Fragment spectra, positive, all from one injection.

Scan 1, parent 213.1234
59.0623 0.162
85.0400 0.233 <C3H5N2O+ (C7H12O2 lost)>
88.1131 0.940 <C5H14N+ (C5H3NO3 lost)>
126.0947 0.113
127.0850 0.804
130.0844 0.194
154.0873 0.217 <C8H12NO2+ (C2H5NO lost)>
155.0863 0.077
171.0773 0.094 <C7H11N2O3+ (C3H6 lost)>
171.1157 0.138
171.9910 0.081
196.1202 0.188 <C10H16N2O2+•>
196.1374 0.087
213.1226 1.000 <C10H17N2O3+ (precursor)>
Best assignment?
Best ion formula, uncertain: C10H17N2O3+. The call may need more than this one scan. Estimated probability 0.81. tR 6 s.

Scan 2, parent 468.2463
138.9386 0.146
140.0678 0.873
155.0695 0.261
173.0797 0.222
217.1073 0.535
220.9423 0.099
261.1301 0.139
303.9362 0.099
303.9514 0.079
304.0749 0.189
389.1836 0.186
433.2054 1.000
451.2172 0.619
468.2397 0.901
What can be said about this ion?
Mass differences fit NH3 to 451.2172. tR 20 s.

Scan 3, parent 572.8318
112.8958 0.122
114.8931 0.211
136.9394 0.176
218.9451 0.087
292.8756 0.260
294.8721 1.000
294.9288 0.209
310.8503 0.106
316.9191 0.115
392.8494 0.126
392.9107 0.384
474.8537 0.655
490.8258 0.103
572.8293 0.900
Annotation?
Likely inorganic or metal-containing ion. Estimated probability 0.80. tR 24 s.

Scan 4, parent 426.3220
337.2545 0.061 <C24H33O+ (H11NO4 lost)>
355.2644 1.000 <C24H35O2+ (H9NO3 lost)>
373.2747 0.556 <C24H37O3+ (2 H2O + NH3 lost)>
391.2881 0.069
424.7885 0.058
Which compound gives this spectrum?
Tentatively cholic acid, CC(CCC(=O)O)C1CCC2C3C(O)CC4CC(O)CCC4(C)C3CC(O)C12C (C24H40O5, [M+NH4]+). Estimated probability 0.64. tR 29 s.
Possible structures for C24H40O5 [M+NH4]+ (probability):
cholic acid, CC(CCC(=O)O)C1CCC2C3C(O)CC4CC(O)CCC4(C)C3CC(O)C12C (0.64)
avicholic acid, CC(CCC(=O)O)C1C(O)CC2C3C(O)CC4CC(O)CCC4(C)C3CCC21C (0.04)
not listed (0.32)

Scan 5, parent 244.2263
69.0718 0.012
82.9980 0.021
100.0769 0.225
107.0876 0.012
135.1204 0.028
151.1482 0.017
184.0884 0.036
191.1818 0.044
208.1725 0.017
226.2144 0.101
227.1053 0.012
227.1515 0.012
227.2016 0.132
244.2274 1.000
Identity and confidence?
Mass differences fit H2O to 226.2144. tR 38 s.

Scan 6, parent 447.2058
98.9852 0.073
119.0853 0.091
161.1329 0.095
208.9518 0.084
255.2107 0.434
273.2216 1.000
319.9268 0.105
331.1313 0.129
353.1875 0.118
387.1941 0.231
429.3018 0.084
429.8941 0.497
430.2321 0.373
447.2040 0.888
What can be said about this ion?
Fragments with one fitting formula: 161.1329 C12H17+, 119.0853 C9H11+. tR 44 s.

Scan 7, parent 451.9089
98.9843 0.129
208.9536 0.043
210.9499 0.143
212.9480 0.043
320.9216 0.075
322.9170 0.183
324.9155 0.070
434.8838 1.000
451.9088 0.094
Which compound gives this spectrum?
Likely inorganic or metal-containing ion. Estimated probability 0.80. tR 47 s.

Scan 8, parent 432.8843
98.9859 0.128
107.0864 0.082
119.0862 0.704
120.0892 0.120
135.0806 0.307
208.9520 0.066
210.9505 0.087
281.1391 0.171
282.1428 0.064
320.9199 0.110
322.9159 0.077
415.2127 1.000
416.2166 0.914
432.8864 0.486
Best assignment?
Fragments with one fitting formula: 119.0862 C9H11+, 107.0864 C8H11+. tR 49 s.

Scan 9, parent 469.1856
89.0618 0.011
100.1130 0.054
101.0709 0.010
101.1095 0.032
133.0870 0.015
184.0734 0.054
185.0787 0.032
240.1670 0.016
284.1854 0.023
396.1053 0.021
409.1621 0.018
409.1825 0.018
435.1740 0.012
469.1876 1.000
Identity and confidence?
Mass differences fit C2H4O2 to 409.1621. Fragments with one fitting formula: 101.0709 C4H9N2O+, 100.1130 C6H14N+. tR 50 s.

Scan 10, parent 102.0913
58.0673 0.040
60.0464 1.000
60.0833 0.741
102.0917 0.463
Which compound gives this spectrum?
Best ion formula, uncertain: C5H12NO+. tR 61 s.

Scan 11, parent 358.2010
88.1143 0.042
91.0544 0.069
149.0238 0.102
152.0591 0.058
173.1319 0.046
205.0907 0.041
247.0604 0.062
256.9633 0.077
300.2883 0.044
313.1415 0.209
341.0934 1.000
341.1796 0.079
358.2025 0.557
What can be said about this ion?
Mass differences fit C2H7N to 313.1415. Fragments with one fitting formula: 91.0544 C7H7+. tR 62 s.

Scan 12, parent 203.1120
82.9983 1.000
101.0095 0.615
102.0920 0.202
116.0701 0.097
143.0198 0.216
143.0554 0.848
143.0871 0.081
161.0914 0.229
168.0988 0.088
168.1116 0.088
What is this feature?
Fragments with one fitting formula: 161.0914 C6H13N2O3+, 116.0701 C5H10NO2+. tR 64 s.

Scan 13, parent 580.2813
104.1090 0.032
133.0656 0.016 <C9H9O+>
184.0705 0.017
301.1400 0.181
302.1454 0.191
429.1787 0.023 <C19H35KO6P+ (C9H13NO lost)>
477.1672 0.026 <C22H33KNO6P+•>
520.2958 0.040
521.2043 0.172 <C25H39KO7P+ (C3H9N lost)>
522.3417 0.068
522.3648 0.023
550.2985 0.024
563.2755 0.018
580.2829 1.000 <C28H48KNO7P+ (precursor)>
Annotation?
Likely the lipid LPC 20:5 (C28H48NO7P, [M+K]+). This ion alone may not settle the call. Estimated probability 0.75. tR 66 s.

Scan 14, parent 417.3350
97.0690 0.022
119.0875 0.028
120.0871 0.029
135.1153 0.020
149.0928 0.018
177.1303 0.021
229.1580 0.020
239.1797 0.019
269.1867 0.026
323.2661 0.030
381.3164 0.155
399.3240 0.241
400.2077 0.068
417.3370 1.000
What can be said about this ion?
Tentative formulas, best first: C27H45O3+ (32% of fragment height). Under C27H45O3+: assigned ions: 399.3240 C27H43O2+, 381.3164 C27H41O+, 229.1580 C16H21O+. Mass differences fit H2O to 399.3240. tR 69 s.

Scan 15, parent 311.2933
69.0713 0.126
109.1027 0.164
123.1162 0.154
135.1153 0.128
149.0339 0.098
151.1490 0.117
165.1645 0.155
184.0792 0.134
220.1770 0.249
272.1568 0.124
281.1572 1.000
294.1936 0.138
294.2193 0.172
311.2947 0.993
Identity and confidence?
Fragments with one fitting formula: 165.1645 C12H21+, 151.1490 C11H19+. tR 107 s.

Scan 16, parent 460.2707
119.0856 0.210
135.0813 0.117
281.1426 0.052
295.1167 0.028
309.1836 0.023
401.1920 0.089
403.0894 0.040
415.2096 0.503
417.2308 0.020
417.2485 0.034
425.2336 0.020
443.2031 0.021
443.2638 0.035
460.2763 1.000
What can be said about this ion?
Tentative formulas, best first: C26H38NO6+ (68% of fragment height). Fragments with one fitting formula: 135.0813 C9H11O+, 119.0856 C9H11+. tR 112 s.

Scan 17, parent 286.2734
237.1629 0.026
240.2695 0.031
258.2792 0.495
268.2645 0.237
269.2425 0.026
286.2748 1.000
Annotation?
Tentative formulas, best first: C17H36NO2+ (45% of fragment height). Top candidate: [M+H]+ of C17H35NO2. Under C17H36NO2+: peaks explained: 268.2645 C17H34NO+, 258.2792 C16H36NO+, 240.2695 C16H34N+. Mass differences fit CO to 258.2792. tR 120 s.

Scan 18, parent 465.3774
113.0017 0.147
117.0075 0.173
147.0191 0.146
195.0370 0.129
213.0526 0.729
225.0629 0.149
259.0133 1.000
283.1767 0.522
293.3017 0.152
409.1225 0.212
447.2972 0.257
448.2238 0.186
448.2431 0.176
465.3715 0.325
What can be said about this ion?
No annotation. tR 120 s.

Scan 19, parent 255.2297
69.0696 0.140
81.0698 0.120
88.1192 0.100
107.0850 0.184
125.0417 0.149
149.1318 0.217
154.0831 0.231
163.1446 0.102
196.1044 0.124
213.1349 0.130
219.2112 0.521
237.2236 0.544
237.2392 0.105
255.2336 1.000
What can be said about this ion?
Fragments with one fitting formula: 69.0696 C5H9+. tR 127 s.

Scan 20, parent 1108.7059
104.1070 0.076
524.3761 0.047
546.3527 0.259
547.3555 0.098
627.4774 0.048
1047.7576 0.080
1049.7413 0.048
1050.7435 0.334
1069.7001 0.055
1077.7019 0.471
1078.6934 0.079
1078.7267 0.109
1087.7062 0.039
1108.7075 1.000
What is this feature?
Mass differences fit CH2O to 1078.6934. Fragments with one fitting formula: 104.1070 C5H14NO+. Possible markers: 104.1070 (choline). tR 142 s.

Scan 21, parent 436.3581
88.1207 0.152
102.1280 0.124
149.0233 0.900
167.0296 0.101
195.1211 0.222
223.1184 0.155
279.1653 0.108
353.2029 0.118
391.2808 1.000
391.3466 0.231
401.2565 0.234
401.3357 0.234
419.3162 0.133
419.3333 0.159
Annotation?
Mass differences fit NH3 to 419.3333. Fragments with one fitting formula: 102.1280 C6H16N+. tR 174 s.

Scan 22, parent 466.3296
89.0595 0.019
133.0854 0.029
155.0098 0.016 <C3H8O5P+>
209.0368 0.034
223.0665 0.016
239.1497 0.108
294.3160 0.242 <C20H40N+ (C3H9O6P lost)>
312.3285 0.096 <C20H42NO+ (C3H7O5P lost)>
392.2982 0.053
405.9834 0.017
406.2280 0.022
448.3185 0.122 <C23H47NO5P+ (H2O lost)>
449.3865 0.084
466.3298 1.000 <C23H49NO6P+ (precursor)>
Identity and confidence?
Likely formula C23H48NO6P ([M+H]+, ion C23H49NO6P+). Estimated probability 0.90. tR 174 s.

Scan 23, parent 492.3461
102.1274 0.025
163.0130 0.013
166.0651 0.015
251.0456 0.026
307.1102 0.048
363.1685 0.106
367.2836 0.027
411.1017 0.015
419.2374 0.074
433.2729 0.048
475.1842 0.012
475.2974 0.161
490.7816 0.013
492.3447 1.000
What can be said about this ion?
Mass differences fit C3H9N to 433.2729. Fragments with one fitting formula: 102.1274 C6H16N+. tR 187 s.

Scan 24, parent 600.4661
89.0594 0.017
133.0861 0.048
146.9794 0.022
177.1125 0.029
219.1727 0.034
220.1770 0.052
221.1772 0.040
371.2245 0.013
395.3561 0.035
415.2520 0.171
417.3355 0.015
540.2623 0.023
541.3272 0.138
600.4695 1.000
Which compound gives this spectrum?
Best ion formula, uncertain: C30H66NO10+. tR 187 s.

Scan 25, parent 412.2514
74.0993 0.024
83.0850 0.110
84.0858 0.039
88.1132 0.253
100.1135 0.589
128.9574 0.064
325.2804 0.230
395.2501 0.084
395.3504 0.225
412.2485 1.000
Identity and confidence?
Fragments with one fitting formula: 88.1132 C5H14N+, 83.0850 C6H11+. tR 202 s.

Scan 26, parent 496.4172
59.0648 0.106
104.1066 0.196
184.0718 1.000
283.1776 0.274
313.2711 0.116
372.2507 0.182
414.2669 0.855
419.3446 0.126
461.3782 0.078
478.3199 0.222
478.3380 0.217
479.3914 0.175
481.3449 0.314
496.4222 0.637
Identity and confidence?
Mass differences fit NH3 to 479.3914. Fragments with one fitting formula: 104.1066 C5H14NO+. Possible markers: 104.1066 (choline). tR 207 s.

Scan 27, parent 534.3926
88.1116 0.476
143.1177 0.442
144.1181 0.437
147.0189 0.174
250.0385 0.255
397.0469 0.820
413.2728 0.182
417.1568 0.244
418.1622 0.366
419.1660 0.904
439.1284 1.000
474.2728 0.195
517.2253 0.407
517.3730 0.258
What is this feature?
Fragments with one fitting formula: 88.1116 C5H14N+. tR 223 s.

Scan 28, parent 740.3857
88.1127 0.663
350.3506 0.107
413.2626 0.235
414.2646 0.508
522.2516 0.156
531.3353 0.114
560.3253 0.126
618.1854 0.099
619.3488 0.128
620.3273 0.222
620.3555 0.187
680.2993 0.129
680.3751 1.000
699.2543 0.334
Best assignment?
Mass differences fit C6H12O6 to 560.3253. Fragments with one fitting formula: 88.1127 C5H14N+. tR 224 s.

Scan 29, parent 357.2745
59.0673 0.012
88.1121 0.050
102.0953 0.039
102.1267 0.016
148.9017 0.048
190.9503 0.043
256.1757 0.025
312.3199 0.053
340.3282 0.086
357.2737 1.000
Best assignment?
Fragments with one fitting formula: 102.1267 C6H16N+, 88.1121 C5H14N+. tR 253 s.

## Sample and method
Source: Rattus norvegicus
Study design: Plasma metabolomics of rats selected for high or low response to training (HRT, LRT) or high or low intrinsic running capacity (HCR, LCR). Aged rats were trained or left untrained, and young, mature and old animals were compared.
Strain: high capacity runner (HCR)
Treatment: untrained control
Time: 14 week of age
Sex: Male
Method: RP LC-QTOF
Material: plasma
Title: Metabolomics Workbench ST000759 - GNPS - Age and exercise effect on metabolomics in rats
